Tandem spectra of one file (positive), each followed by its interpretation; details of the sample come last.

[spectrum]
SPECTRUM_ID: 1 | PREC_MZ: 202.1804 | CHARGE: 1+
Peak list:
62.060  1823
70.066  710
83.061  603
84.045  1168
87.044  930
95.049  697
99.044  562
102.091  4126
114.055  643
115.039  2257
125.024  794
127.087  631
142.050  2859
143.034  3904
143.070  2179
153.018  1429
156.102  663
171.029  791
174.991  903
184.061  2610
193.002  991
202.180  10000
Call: Likely formula C11H23NO2 ([M+H]+, ion C11H24NO2+). RT = 0.4 min

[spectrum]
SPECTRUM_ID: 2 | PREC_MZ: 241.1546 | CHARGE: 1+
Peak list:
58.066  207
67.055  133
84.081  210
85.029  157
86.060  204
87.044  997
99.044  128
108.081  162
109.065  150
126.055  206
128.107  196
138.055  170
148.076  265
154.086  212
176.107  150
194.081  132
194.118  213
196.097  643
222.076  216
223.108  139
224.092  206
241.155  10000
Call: Likely formula C12H20N2O3 ([M+H]+, ion C12H21N2O3+). RT = 0.4 min.
Annotated peaks: 58.066: C3H8N+ | 67.055: C5H7+ | 84.081: C5H10N+ | 85.029: C4H5O2+ | 86.060: C4H8NO+ | 87.044: C4H7O2+ | 99.044: C5H7O2+ | 108.081: C7H10N+ | 109.065: C7H9O+ | 126.055: C6H8NO2+ | 128.107: C7H14NO+ | 138.055: C7H8NO2+ | 148.076: C9H10NO+ | 154.086: C8H12NO2+ | 176.107: C11H14NO+ | 194.118: C11H16NO2+ | 196.097: C10H14NO3+ | 241.155: C12H21N2O3+ (precursor)

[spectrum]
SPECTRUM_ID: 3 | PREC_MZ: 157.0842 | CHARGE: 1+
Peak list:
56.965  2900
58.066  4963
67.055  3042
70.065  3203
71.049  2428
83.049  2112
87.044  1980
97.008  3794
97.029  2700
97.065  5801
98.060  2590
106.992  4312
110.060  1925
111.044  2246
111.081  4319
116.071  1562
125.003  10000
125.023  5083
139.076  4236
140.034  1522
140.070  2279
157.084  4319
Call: Small ions: 116.071 C5H10NO2+, 87.044 C4H7O2+. RT = 0.4 min

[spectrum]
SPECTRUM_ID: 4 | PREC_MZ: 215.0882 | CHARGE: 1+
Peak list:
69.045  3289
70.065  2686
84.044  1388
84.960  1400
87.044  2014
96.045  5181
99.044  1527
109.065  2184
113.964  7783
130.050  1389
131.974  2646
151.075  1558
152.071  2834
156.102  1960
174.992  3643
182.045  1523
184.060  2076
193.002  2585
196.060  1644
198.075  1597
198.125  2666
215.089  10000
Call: Small ions: 87.044 C4H7O2+. RT = 0.4 min

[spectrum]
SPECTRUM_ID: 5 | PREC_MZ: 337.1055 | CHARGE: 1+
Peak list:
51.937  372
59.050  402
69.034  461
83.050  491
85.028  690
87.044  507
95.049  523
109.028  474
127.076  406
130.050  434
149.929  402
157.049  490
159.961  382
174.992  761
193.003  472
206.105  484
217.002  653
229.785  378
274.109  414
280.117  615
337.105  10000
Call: Tentative composition C18H18NaO5+. A better scan would help confirm this. RT = 0.4 min

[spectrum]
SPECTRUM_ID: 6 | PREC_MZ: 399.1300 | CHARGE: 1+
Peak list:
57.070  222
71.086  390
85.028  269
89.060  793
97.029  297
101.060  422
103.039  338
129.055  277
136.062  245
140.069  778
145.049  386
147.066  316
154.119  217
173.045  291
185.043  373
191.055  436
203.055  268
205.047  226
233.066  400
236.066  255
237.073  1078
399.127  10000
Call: Tentative composition C16H24NaO10+. RT = 0.4 min.
Annotated peaks: 57.070: C4H9+ | 71.086: C5H11+ | 85.028: C4H5O2+ | 89.060: C4H9O2+ | 97.029: C5H5O2+ | 101.060: C5H9O2+ | 103.039: C4H7O3+ | 129.055: C6H9O3+ | 145.049: C6H9O4+ | 147.066: C6H11O4+ | 173.045: C7H9O5+ | 185.043: C6H10NaO5+ | 191.055: C7H11O6+ | 203.055: C8H11O6+ | 205.047: C9H10NaO4+ | 233.066: C9H13O7+ | 236.066: C10H13NaO5+• | 237.073: C10H14NaO5+ | 399.127: C16H24NaO10+ (precursor)
Chance of each structure for C16H24O10 [M+Na]+: 18% loganic acid, CC1C(O)CC2C(C(=O)O)=COC(OC3OC(CO)C(O)C(O)C3O)C21 | 4% COc1cc(C(O)C(O)CO)ccc1OC1OC(CO)C(O)C(O)C1O | 78% other

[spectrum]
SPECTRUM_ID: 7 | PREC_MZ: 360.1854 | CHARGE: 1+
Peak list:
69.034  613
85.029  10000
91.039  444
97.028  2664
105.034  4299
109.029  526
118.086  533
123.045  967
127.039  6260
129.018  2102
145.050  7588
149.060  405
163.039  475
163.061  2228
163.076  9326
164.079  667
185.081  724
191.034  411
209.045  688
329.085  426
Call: Likely formula C13H26O10 ([M+NH4]+, ion C13H30NO10+). A better scan would help confirm this. RT = 0.4 min.
Annotated peaks: 69.034: C4H5O+ | 85.029: C4H5O2+ | 91.039: C3H7O3+ | 97.028: C5H5O2+ | 105.034: C7H5O+ | 109.029: C6H5O2+ | 123.045: C7H7O2+ | 127.039: C6H7O3+ | 129.018: C5H5O4+ | 145.050: C6H9O4+ | 149.060: C9H9O2+ | 163.039: C9H7O3+ | 163.061: C6H11O5+ | 163.076: C10H11O2+ | 185.081: C9H13O4+ | 191.034: C10H7O4+

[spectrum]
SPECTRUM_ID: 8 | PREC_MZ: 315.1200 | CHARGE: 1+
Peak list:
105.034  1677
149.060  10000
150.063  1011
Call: Formula candidates: C13H19N2O7+, score 0.18. RT = 0.4 min

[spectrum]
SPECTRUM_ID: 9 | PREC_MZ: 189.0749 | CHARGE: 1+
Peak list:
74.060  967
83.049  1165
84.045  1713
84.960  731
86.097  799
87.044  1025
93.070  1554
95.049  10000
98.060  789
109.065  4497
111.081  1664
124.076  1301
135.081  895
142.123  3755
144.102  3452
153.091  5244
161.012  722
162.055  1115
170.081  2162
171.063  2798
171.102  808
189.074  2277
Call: Tentative composition C8H13O5+. A better scan would help confirm this. RT = 0.4 min

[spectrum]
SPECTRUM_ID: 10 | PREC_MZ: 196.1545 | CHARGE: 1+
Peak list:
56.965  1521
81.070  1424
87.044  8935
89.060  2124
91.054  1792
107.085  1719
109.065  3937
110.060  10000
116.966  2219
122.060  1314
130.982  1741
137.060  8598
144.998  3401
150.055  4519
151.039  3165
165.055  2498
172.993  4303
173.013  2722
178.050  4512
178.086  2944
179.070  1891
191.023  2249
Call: Composition C8H22NO4+; not identified further. A better scan would help confirm this. Some main peaks are unassigned, so the spectrum may be mixed. RT = 0.4 min

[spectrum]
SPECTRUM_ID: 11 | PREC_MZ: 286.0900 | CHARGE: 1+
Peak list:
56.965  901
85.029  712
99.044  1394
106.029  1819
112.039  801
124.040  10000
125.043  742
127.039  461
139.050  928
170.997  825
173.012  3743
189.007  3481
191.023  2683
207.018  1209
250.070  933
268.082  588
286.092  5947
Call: Tentative composition C12H16NO7+. A better scan would help confirm this. RT = 0.4 min.
Annotated peaks: 85.029: C4H5O2+ | 99.044: C5H7O2+ | 106.029: C6H4NO+ | 112.039: C5H6NO2+ | 124.040: C6H6NO2+ | 127.039: C6H7O3+ | 191.023: C9H5NO4+• | 250.070: C12H12NO5+ | 268.082: C12H14NO6+ | 286.092: C12H16NO7+ (precursor)
Chance of each structure for C12H15NO7 [M+H]+: 20% Buchananine, O=C(OCC1OC(O)C(O)C(O)C1O)c1cccnc1 | 5% O=CC(O)C(O)C(O)C(O)COC(=O)c1ccncc1 | 4% O=CC(O)C(O)C(O)C(O)COC(=O)c1cccnc1 | 71% other

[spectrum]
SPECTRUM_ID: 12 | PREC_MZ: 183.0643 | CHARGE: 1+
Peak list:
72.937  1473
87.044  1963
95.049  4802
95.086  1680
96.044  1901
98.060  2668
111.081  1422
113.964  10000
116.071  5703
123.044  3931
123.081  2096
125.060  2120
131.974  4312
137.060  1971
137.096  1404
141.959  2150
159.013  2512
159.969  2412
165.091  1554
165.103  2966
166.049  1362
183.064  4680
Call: Composition C9H11O4+; not identified further. A better scan would help confirm this. Some main peaks are unassigned, so the spectrum may be mixed. RT = 0.4 min

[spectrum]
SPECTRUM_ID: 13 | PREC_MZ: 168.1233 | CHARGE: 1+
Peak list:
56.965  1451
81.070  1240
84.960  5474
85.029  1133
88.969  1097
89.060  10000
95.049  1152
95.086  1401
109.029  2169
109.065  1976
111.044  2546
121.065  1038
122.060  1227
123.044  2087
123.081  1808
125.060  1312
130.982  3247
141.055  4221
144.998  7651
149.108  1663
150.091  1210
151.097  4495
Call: [M+NH4]+ of C6H14O4; best candidate, uncertain: Triethylene glycol, OCCOCCOCCO. Some main peaks are unassigned, so the spectrum may be mixed. RT = 0.4 min

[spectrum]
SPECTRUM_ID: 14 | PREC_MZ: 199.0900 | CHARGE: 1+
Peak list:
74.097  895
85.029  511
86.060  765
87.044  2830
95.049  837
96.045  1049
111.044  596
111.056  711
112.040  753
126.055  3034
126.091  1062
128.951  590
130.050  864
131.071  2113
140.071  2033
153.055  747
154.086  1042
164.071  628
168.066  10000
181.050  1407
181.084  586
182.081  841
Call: Small ions: 111.056 C5H7N2O+, 86.060 C4H8NO+, 74.097 C4H12N+. RT = 0.4 min

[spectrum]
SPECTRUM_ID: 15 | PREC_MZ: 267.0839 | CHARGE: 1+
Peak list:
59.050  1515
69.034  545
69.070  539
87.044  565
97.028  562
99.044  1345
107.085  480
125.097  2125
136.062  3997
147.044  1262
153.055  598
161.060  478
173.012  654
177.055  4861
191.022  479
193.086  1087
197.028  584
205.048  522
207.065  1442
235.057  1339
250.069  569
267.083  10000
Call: Tentative composition C11H16NaO6+. A better scan would help confirm this. RT = 0.4 min.
Annotated peaks: 59.050: C3H7O+ | 69.034: C4H5O+ | 69.070: C5H9+ | 87.044: C4H7O2+ | 97.028: C5H5O2+ | 99.044: C5H7O2+ | 107.085: C8H11+ | 147.044: C9H7O2+ | 153.055: C8H9O3+ | 161.060: C10H9O2+ | 177.055: C10H9O3+ | 193.086: C11H13O3+ | 205.048: C9H10NaO4+ | 207.065: C11H11O4+ | 235.057: C10H12NaO5+ | 267.083: C11H16NaO6+ (precursor)

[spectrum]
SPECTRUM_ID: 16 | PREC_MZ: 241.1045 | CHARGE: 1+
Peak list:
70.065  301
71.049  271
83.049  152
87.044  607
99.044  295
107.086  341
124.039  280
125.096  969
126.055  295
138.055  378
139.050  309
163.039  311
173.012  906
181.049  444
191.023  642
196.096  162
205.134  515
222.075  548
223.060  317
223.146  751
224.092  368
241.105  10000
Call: Small ions: 87.044 C4H7O2+, 70.065 C4H8N+. Often a marker: 70.065 (proline immonium); isomers are possible. RT = 0.4 min

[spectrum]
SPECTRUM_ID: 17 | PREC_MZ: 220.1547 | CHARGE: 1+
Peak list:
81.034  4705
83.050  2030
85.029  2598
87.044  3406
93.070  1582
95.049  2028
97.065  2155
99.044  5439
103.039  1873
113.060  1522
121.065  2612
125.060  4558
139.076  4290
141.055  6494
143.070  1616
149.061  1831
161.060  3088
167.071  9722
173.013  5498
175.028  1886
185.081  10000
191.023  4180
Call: Tentative composition C10H22NO4+. A better scan would help confirm this. RT = 0.4 min

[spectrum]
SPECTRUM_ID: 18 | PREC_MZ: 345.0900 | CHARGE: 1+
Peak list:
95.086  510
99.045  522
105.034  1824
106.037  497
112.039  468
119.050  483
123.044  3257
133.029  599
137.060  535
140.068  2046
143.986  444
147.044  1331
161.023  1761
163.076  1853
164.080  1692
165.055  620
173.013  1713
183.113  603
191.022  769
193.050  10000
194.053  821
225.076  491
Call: Small ions: 99.045 C5H7O2+, 95.086 C7H11+. Formula candidates: C11H18N2NaO9+, score 0.30. RT = 0.5 min

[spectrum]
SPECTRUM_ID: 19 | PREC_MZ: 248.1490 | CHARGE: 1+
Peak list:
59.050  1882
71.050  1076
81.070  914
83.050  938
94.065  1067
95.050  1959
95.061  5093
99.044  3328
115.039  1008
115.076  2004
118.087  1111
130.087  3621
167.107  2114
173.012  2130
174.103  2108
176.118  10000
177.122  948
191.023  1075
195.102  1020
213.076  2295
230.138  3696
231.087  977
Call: Tentative composition C11H22NO5+. RT = 0.5 min.
Annotated peaks: 59.050: C3H7O+ | 71.050: C4H7O+ | 81.070: C6H9+ | 83.050: C5H7O+ | 95.050: C6H7O+ | 99.044: C5H7O2+ | 115.039: C5H7O3+ | 115.076: C6H11O2+ | 167.107: C10H15O2+ | 195.102: C11H15O3+ | 230.138: C11H20NO4+

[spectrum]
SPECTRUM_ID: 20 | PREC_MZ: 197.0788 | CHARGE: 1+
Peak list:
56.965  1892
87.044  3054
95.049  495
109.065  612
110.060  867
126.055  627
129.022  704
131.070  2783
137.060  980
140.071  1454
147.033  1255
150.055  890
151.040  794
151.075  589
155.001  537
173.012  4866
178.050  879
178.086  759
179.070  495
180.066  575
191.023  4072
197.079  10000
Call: Tentative composition C8H14NaO4+. A better scan would help confirm this. RT = 0.5 min

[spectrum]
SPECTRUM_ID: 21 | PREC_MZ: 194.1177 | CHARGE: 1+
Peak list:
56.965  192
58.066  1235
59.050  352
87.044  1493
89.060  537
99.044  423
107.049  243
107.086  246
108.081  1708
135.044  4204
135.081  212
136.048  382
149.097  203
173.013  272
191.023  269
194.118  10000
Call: Likely formula C11H15NO2 ([M+H]+, ion C11H16NO2+). RT = 0.5 min.
Annotated peaks: 58.066: C3H8N+ | 59.050: C3H7O+ | 87.044: C4H7O2+ | 99.044: C5H7O2+ | 107.049: C7H7O+ | 107.086: C8H11+ | 108.081: C7H10N+ | 135.044: C8H7O2+ | 135.081: C9H11O+ | 149.097: C10H13O+ | 194.118: C11H16NO2+ (precursor)

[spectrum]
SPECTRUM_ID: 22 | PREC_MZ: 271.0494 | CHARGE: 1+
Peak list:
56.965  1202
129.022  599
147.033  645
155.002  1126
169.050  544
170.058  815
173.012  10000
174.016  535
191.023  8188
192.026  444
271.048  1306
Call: Likely metal adduct ion. RT = 0.5 min

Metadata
Species: Homo sapiens
Instrument: Q Exactive
Run details: method: C18 reverse phase, positive ESI, Q Exactive; time: day 2; extract: ethanol-water (9:1); material: arm skin swab
MassIVE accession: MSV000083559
